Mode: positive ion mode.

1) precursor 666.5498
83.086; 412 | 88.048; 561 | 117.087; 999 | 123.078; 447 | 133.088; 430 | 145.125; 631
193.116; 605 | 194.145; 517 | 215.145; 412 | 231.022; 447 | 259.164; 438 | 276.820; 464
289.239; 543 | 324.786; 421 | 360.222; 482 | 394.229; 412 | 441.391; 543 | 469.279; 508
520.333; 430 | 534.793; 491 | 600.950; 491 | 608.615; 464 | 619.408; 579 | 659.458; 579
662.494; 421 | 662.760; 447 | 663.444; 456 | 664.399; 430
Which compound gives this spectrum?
Ion formula probably C36H76NO9+. A better scan would help confirm this. Much of the strong signal is not assigned to this ion. Retention 8.3 min.

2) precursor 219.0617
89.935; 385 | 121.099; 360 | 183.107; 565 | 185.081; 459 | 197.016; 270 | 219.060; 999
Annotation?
Ion formula probably C10H12NaO4+. Another ion of the same compound would help confirm this. Much of the strong signal is not assigned to this ion. Retention 2.3 min.

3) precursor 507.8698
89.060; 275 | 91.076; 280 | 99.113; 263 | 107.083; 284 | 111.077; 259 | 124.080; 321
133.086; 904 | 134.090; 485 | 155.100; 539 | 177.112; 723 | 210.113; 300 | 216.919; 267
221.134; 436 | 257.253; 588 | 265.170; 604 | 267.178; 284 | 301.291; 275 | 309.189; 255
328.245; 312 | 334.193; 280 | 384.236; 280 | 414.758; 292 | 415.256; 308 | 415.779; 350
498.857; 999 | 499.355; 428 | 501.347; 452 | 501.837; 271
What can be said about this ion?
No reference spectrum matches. No confident formula. By mass alone: 91.076 C4H11O2+, 89.060 C4H9O2+. Often a marker: 89.060 (polyethylene glycol unit); isomers are possible. Retention 6.7 min.

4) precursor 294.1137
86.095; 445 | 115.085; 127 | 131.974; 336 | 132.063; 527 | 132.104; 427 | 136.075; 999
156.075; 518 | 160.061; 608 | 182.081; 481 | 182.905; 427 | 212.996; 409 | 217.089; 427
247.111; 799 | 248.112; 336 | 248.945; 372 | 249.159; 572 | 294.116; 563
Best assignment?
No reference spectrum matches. No confident formula. By mass alone: 115.085 C5H11N2O+, 86.095 C5H12N+. Often a marker: 86.095 (leucine or isoleucine immonium); isomers are possible. Retention 1.9 min.

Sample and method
Organism: Homo sapiens
Mass spectrometer: maXis
Sample metadata: method: C18 positive ESI, maXis Q-TOF; treatment: personal products resumed; time: week 9; clinical group: healthy; material: skin swab, Arm
Data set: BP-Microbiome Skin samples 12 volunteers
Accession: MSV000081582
